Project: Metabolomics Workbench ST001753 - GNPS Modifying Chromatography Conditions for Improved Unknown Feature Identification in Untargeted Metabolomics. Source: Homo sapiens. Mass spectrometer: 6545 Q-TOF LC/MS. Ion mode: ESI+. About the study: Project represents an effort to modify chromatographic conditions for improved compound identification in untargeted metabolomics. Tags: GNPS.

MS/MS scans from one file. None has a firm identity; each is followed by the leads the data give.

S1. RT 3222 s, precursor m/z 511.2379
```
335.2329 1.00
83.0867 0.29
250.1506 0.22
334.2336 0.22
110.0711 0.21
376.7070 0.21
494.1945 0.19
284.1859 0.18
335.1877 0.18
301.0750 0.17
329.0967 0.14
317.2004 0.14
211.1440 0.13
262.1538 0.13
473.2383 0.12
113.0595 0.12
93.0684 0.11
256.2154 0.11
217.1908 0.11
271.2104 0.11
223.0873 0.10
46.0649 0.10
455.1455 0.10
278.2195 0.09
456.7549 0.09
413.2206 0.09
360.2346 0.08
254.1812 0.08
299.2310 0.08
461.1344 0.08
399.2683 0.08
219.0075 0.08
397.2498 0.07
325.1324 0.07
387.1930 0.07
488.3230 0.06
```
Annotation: Low-mass fragments fit 113.0595 C6H9O2+, 110.0711 C5H8N3+, 46.0649 C2H8N+.

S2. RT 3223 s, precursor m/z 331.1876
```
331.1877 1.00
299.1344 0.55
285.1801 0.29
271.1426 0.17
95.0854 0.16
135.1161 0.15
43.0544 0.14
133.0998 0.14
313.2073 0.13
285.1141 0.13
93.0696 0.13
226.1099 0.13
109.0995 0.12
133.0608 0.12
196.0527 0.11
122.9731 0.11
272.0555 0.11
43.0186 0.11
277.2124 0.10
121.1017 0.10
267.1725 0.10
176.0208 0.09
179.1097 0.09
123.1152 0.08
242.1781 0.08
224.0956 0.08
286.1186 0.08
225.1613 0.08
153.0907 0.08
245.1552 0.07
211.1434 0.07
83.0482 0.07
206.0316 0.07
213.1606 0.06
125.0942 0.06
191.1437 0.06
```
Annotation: Low-mass fragments fit 153.0907 C9H13O2+, 95.0854 C7H11+, 93.0696 C7H9+, 43.0544 C3H7+.

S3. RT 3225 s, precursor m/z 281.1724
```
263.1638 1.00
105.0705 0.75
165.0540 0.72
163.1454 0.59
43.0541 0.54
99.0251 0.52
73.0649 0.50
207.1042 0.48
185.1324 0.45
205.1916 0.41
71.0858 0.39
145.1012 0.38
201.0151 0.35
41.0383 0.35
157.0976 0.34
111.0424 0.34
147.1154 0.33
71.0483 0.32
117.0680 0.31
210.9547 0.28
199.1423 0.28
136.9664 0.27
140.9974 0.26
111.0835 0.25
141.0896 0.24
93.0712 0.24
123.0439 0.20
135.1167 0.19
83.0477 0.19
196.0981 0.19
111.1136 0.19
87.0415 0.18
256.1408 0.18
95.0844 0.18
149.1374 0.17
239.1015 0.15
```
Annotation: Tentative composition C14H26NaO4+. This spectrum alone may not be enough to confirm it.

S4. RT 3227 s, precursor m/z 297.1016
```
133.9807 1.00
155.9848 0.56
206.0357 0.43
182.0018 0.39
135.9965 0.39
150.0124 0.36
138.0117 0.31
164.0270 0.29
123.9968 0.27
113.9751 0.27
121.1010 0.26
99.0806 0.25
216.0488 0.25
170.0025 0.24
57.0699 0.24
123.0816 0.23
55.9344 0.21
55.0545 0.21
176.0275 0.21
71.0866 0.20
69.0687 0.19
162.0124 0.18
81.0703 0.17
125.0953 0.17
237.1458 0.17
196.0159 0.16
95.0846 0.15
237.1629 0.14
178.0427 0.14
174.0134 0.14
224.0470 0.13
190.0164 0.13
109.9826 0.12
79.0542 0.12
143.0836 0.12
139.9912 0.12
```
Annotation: Low-mass fragments fit 121.1010 C9H13+, 99.0806 C6H11O+, 79.0542 C6H7+, 57.0699 C4H9+, 55.0545 C4H7+.

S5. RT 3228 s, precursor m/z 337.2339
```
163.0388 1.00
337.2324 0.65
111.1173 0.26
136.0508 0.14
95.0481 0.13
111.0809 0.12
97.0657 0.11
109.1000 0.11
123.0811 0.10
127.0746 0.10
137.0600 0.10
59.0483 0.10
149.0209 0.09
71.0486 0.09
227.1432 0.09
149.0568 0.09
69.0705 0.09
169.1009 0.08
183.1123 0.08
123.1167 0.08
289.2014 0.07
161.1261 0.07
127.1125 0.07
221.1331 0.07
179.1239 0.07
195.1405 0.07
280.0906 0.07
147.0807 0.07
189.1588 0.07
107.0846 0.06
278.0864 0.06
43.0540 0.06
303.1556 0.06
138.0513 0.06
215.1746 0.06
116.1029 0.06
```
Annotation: Low-mass fragments fit 123.1167 C9H15+, 71.0486 C4H7O+, 43.0540 C3H7+.

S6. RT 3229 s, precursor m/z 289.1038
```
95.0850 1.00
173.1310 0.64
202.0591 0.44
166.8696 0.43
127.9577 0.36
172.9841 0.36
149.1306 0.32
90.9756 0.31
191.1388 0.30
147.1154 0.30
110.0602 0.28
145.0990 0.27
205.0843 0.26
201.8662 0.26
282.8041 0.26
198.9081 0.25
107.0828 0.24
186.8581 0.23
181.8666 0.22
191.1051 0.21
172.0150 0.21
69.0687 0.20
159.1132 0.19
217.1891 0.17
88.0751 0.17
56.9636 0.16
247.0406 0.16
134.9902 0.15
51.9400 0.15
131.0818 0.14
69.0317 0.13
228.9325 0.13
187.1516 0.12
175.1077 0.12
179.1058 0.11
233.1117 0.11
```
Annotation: Low-mass fragments fit 131.0818 C5H11N2O2+, 110.0602 C6H8NO+, 95.0850 C7H11+.

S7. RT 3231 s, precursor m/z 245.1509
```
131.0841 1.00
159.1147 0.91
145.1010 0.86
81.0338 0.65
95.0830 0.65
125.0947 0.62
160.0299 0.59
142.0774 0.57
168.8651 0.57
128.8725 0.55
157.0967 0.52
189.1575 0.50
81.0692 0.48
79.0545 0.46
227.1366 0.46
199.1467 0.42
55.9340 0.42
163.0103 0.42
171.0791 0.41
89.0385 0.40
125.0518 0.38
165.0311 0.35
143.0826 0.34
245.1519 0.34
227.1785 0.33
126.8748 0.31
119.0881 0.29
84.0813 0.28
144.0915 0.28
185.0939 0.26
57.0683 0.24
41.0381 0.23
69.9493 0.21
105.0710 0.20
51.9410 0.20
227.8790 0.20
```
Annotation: Low-mass fragments fit 157.0967 C7H13N2O2+, 81.0338 C5H5O+, 79.0545 C6H7+, 41.0381 C3H5+.

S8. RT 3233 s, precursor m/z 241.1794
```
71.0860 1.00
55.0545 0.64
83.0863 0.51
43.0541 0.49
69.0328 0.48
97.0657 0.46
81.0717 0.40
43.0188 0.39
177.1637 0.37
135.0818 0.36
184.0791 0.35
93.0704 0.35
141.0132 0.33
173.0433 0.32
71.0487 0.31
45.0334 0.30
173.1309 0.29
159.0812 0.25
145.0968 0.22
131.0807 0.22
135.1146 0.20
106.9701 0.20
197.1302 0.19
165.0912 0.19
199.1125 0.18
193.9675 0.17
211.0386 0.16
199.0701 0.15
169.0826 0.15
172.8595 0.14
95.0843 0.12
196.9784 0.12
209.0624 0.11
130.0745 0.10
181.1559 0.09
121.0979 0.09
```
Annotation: Neutral losses: CH2O2 + H2O to 177.1637. Low-mass fragments fit 71.0487 C4H7O+, 55.0545 C4H7+, 45.0334 C2H5O+, 43.0541 C3H7+.

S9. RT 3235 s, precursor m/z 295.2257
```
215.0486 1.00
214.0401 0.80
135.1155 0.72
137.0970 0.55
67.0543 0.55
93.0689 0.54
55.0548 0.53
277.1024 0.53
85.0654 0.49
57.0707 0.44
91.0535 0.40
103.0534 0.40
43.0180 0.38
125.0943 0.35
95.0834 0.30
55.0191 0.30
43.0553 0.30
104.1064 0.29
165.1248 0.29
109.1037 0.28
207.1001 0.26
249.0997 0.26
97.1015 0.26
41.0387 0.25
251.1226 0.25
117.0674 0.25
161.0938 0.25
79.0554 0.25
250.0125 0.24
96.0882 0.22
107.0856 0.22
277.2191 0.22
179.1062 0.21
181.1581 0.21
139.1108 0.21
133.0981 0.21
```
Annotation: Low-mass fragments fit 107.0856 C8H11+, 104.1064 C5H14NO+, 97.1015 C7H13+, 67.0543 C5H7+, 43.0180 C2H3O+, 41.0387 C3H5+.

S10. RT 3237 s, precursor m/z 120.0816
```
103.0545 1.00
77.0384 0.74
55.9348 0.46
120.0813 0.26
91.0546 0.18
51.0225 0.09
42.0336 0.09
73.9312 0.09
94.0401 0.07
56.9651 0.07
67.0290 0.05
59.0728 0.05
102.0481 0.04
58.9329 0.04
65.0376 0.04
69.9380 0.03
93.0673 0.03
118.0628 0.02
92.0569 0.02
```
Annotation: Neutral losses: NH3 to 103.0545. Low-mass fragments fit 103.0545 C8H7+, 77.0384 C6H5+, 51.0225 C4H3+, 42.0336 C2H4N+.

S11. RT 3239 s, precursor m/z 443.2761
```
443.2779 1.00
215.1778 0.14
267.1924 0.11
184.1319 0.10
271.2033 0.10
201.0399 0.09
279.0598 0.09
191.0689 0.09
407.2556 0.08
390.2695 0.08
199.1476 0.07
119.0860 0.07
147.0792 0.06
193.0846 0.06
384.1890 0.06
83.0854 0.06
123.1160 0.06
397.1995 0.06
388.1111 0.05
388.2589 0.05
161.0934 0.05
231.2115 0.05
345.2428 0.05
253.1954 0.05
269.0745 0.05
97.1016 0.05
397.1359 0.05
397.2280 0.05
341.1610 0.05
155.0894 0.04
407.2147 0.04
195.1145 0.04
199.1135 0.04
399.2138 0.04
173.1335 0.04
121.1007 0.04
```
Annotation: Neutral losses: 2 H2O to 407.2556. Low-mass fragments fit 121.1007 C9H13+, 83.0854 C6H11+.

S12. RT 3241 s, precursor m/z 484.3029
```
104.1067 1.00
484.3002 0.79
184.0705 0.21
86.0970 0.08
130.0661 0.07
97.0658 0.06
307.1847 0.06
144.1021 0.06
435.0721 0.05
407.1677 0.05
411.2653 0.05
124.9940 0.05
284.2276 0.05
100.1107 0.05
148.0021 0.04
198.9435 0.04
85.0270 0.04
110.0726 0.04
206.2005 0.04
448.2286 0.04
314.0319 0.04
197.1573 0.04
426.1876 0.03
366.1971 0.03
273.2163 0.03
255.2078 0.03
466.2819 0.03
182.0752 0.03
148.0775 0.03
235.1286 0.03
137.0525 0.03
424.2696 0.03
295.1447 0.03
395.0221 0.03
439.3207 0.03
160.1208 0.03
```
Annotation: Tentative composition C22H47NO8P+.
Assigned peaks: 86.0970 C5H12N+ | 104.1067 C5H14NO+ | 144.1021 C7H14NO2+ | 484.3002 precursor

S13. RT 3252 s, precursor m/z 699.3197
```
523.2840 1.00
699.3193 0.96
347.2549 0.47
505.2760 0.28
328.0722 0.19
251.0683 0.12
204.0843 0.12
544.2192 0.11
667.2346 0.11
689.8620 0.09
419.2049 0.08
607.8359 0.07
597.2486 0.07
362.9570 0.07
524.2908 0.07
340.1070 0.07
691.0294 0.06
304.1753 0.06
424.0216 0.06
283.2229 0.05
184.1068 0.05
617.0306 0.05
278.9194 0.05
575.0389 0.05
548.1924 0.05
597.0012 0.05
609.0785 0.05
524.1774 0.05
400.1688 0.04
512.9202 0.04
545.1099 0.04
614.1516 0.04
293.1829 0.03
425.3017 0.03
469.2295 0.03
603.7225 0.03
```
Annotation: Tentative composition C32H52NaO15+.

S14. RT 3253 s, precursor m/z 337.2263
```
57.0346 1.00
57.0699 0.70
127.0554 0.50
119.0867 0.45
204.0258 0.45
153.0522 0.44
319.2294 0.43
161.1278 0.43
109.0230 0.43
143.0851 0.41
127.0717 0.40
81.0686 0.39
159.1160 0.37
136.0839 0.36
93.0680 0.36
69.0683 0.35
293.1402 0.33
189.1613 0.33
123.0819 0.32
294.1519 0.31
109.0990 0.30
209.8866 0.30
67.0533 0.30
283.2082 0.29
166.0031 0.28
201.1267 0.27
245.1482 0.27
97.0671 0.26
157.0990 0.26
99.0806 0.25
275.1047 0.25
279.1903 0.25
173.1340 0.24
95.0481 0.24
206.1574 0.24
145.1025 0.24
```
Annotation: Low-mass fragments fit 161.1278 C7H17N2O2+, 143.0851 C11H11+, 99.0806 C6H11O+, 57.0699 C4H9+.

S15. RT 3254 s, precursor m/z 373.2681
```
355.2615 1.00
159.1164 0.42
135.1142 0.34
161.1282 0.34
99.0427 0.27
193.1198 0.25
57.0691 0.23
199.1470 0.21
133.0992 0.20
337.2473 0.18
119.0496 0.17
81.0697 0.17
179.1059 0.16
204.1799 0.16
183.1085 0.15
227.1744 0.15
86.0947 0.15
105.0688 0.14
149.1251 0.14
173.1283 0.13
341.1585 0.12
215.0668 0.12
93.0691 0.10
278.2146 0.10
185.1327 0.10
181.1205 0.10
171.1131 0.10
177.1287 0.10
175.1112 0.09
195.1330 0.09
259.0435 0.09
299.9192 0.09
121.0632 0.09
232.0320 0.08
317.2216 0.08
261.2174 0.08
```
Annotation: Neutral losses: 2 H2O to 337.2473. Low-mass fragments fit 173.1283 C8H17N2O2+, 161.1282 C7H17N2O2+, 159.1164 C12H15+, 81.0697 C6H9+.

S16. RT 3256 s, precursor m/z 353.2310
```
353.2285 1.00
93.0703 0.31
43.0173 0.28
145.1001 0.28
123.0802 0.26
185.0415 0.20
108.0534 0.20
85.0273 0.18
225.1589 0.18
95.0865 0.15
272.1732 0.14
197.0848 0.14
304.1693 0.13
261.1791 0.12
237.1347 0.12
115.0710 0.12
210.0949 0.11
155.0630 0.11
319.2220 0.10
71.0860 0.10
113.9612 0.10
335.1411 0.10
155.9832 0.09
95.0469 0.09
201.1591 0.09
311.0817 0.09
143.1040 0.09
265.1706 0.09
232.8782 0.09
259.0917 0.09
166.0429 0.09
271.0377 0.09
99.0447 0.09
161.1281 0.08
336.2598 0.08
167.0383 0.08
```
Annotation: Low-mass fragments fit 161.1281 C7H17N2O2+, 123.0802 C8H11O+, 43.0173 C2H3O+.
